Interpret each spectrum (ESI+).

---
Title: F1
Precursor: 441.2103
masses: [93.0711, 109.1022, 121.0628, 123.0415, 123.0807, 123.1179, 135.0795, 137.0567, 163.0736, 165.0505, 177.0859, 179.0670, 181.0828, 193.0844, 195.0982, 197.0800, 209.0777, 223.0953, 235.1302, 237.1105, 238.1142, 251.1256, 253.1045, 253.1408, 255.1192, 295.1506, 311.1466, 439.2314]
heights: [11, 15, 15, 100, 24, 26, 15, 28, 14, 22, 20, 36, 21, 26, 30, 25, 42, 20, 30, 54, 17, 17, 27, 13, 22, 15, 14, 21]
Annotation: Likely formula C20H34O9 ([M+Na]+, ion C20H34NaO9+). This scan alone may not settle the call. RT = 612 s

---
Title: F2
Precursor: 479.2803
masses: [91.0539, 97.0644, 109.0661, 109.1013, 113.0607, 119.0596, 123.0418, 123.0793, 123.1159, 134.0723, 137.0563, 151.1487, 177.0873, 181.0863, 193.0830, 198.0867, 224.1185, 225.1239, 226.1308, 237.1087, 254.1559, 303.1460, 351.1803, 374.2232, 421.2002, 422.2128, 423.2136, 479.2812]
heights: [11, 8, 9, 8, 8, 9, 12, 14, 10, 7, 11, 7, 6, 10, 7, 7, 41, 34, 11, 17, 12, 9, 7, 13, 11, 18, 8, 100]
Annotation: By mass alone: 123.1159 C9H15+, 119.0596 C7H7N2+, 91.0539 C7H7+. Possible markers: 91.0539 (benzyl or tropylium). RT = 655 s

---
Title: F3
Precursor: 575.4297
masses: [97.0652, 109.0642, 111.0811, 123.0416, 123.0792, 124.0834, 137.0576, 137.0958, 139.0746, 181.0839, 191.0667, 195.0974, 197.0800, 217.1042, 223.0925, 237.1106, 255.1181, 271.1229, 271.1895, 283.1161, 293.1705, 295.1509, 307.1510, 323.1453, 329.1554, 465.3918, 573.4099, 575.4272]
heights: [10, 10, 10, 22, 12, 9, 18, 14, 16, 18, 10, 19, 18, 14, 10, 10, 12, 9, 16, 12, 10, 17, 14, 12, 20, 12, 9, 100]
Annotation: Best ion formula, uncertain: C33H60NaO6+. RT = 670 s

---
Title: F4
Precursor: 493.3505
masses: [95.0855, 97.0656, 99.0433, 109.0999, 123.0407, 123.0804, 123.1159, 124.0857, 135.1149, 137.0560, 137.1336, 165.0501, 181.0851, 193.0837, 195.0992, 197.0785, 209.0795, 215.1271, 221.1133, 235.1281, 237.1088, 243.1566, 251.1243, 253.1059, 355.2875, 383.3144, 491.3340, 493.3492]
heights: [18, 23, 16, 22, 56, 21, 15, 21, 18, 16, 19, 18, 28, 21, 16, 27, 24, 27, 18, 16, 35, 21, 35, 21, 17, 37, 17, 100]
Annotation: Best ion formula, uncertain: C27H50NaO6+. RT = 617 s

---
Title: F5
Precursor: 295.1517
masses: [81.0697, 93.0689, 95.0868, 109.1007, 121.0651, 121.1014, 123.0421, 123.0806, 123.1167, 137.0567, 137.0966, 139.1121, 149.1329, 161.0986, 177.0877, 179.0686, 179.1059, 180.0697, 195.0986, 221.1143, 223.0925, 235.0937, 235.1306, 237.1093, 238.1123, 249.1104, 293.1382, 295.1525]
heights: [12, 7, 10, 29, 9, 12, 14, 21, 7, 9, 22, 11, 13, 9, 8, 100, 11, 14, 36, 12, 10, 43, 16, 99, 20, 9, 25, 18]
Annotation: Tentatively Puromycin aminonucleoside, CN(C)c1ncnc2c1ncn2C1OC(CO)C(N)C1O (C12H18N6O3, [M+H]+). The call may need more than this one scan. RT = 631 s.
Chance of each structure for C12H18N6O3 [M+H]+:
Puromycin aminonucleoside, CN(C)c1ncnc2c1ncn2C1OC(CO)C(N)C1O: 52%
CN(C)c1ncnc2c1ncn2C1OC(CO)C(O)C1N: 3%
other: 45%

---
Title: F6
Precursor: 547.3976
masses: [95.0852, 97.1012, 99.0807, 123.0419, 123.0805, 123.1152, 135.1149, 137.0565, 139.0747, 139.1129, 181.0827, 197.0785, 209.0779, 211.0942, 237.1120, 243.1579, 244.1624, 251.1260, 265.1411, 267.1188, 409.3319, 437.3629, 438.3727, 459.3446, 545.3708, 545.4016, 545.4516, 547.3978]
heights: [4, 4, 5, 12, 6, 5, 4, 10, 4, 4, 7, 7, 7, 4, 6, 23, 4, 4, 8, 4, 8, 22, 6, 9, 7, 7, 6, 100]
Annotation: Best ion formula, uncertain: C31H56NaO6+. RT = 644 s

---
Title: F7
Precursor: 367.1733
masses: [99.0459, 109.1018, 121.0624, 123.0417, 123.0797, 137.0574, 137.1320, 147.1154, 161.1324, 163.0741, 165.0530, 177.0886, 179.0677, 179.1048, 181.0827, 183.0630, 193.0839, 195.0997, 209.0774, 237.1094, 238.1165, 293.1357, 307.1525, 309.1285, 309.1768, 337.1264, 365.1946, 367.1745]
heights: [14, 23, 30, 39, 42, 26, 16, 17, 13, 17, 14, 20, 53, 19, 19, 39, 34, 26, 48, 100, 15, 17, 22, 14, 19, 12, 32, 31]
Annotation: Best ion formula, uncertain: C17H28NaO7+. This scan alone may not settle the call. RT = 658 s

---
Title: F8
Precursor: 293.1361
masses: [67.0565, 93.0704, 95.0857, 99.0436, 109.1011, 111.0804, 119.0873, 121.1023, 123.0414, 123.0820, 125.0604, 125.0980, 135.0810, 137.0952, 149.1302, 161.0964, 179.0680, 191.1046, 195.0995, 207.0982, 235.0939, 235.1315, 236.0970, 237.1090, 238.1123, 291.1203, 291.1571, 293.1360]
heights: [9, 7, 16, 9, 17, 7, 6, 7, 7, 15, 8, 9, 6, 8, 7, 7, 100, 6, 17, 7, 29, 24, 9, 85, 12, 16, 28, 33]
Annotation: Best ion formula, uncertain: C14H22NaO5+. The call may need more than this one scan. RT = 639 s

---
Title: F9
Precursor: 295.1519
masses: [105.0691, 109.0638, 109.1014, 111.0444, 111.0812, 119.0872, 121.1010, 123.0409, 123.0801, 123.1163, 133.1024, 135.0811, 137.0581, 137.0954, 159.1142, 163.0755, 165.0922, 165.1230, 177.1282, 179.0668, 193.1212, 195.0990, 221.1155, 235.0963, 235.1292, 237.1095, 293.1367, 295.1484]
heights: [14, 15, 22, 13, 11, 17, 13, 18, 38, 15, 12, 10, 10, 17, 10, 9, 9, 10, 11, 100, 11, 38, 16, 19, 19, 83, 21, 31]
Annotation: Candidate ion formulas, none certain: C14H22F3O3+ (92% of fragment height). Neutral losses: C2H4O2 to 235.1292. By mass alone: 123.1163 C9H15+, 109.1014 C8H13+, 105.0691 C8H9+. RT = 663 s

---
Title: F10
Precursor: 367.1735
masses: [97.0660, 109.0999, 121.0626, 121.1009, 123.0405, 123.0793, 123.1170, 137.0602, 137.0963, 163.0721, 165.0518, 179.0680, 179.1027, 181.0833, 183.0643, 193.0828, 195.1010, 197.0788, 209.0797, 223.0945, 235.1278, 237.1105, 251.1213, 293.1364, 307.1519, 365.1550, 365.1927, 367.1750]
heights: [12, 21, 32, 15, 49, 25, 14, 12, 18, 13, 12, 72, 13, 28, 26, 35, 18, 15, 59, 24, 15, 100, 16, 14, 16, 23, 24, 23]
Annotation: Best ion formula, uncertain: C17H28NaO7+. The call may need more than this one scan. RT = 627 s

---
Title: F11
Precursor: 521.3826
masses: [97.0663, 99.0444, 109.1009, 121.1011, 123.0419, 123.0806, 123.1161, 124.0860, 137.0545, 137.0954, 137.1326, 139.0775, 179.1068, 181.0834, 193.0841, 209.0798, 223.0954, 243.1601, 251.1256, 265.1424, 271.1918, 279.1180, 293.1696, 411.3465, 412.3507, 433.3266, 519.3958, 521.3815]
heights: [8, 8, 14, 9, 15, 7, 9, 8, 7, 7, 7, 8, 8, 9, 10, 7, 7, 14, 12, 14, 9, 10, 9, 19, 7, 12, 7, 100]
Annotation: Likely formula C29H54O6 ([M+Na]+, ion C29H54NaO6+). This scan alone may not settle the call. RT = 641 s

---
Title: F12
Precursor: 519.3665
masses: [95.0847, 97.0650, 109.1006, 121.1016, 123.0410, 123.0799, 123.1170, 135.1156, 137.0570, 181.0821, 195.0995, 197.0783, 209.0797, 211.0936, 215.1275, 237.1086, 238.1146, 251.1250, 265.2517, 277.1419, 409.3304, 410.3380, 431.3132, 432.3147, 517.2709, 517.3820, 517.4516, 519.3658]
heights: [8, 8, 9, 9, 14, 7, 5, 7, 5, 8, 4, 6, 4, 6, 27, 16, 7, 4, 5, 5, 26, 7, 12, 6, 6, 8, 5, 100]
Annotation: Assigned ions: 215.1275 C11H19O4+, 109.1006 C8H13+. Best ion formula, uncertain: C29H52NaO6+. RT = 622 s

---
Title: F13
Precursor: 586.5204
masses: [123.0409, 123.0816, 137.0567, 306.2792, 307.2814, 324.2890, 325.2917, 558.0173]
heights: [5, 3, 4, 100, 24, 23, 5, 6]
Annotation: Likely formula C38H67NO3 ([M+H]+, ion C38H68NO3+). This scan alone may not settle the call. RT = 670 s.
Chance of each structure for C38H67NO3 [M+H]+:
CCCCCC=CCC=CCCCCCCCC(=O)NCCOC(=O)CCCCCCCC=CCC=CCCCCC (in silico): 14%
CCCCCC=CCC=CCCCCCCCC(=O)N(CCO)C(=O)CCCCCCCC=CCC=CCCCCC: 11%
other: 75%

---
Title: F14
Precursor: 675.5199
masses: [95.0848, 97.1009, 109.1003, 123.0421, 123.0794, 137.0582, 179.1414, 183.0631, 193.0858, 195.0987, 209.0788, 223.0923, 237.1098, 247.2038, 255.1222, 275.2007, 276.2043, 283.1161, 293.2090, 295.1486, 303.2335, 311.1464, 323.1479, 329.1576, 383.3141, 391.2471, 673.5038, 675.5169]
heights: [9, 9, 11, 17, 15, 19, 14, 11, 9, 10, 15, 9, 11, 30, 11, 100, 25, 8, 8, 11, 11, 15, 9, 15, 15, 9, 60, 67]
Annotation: By mass alone: 109.1003 C8H13+, 97.1009 C7H13+, 95.0848 C7H11+. RT = 662 s

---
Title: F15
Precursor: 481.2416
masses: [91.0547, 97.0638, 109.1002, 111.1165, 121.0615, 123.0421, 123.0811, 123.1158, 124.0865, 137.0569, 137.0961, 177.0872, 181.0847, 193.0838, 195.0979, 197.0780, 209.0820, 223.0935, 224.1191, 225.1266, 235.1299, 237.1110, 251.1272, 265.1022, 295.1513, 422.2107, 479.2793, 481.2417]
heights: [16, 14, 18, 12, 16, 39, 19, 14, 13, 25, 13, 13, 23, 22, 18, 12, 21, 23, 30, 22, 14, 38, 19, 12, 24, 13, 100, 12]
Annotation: By mass alone: 123.1158 C9H15+, 109.1002 C8H13+, 91.0547 C7H7+. Possible markers: 91.0547 (benzyl or tropylium). RT = 651 s

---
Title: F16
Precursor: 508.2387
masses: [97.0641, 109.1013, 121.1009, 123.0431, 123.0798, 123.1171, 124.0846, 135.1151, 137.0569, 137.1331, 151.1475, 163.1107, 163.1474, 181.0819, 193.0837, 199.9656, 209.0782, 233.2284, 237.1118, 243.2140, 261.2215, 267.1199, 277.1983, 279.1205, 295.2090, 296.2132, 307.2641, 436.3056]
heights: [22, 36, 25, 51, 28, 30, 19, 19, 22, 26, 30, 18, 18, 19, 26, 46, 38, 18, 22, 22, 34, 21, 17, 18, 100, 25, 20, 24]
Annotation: By mass alone: 151.1475 C11H19+, 123.1171 C9H15+, 109.1013 C8H13+. RT = 636 s

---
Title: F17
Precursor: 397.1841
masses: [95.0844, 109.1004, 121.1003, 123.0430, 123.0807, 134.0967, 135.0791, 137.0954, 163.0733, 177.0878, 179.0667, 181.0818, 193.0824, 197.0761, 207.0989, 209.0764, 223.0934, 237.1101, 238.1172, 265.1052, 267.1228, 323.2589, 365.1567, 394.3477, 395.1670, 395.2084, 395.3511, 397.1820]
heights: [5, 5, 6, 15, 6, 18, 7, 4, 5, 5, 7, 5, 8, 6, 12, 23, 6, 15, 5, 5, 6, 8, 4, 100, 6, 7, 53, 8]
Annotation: Peaks explained: 267.1228 C14H19O5+, 223.0934 C10H16NaO4+, 207.0989 C10H16NaO3+, 193.0824 C9H14NaO3+, 179.0667 C8H12NaO3+, 121.1003 C9H13+. Best ion formula, uncertain: C18H30NaO8+. Much of the strong signal is not assigned to this ion. RT = 621 s

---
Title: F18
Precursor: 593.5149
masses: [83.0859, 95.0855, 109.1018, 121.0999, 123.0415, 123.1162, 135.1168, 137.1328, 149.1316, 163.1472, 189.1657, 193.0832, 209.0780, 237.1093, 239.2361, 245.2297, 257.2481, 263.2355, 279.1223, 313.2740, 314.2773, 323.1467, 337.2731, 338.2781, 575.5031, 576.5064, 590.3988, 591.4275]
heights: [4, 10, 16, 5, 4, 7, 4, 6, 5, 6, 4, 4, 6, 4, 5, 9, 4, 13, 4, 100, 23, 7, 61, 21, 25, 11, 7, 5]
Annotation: Fragment formulas: 575.5031 C37H67O4+, 337.2731 C21H37O3+, 313.2740 C19H37O3+, 109.1018 C8H13+. Best ion formula, uncertain: C37H69O5+. RT = 627 s

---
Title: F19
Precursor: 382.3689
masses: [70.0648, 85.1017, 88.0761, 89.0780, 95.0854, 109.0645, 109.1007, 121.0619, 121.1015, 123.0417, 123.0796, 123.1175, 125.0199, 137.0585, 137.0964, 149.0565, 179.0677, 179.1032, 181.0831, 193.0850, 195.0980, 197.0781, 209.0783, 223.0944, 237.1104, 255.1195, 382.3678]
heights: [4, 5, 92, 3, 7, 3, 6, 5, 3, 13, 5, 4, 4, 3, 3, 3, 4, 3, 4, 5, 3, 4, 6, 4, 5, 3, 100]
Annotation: Best ion formula, uncertain: C24H48NO2+. This scan alone may not settle the call. RT = 608 s.
Chance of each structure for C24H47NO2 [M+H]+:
1-morpholin-4-ylicosan-1-one, CCCCCCCCCCCCCCCCCCCC(=O)N1CCOCC1: 10%
3,7,11,15-tetramethyl-1-morpholin-4-ylhexadecan-1-one, CC(C)CCCC(C)CCCC(C)CCCC(C)CC(=O)N1CCOCC1: 8%
other: 82%

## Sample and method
Source given for the study: food metagenome
Instrument: maXis
Preparation in this study: Ethanol extraction; C18 reversed-phase UHPLC; Bruker maXis Impact QTOF, positive polarity, LC-MS and LC-MS/MS.
Run details: method: C18 RP-UHPLC, maXis Impact, positive mode; setting: Amazon food; material: food; extract: ethanol; food: Meat empanada
Title: UrbanizationGradient Foods
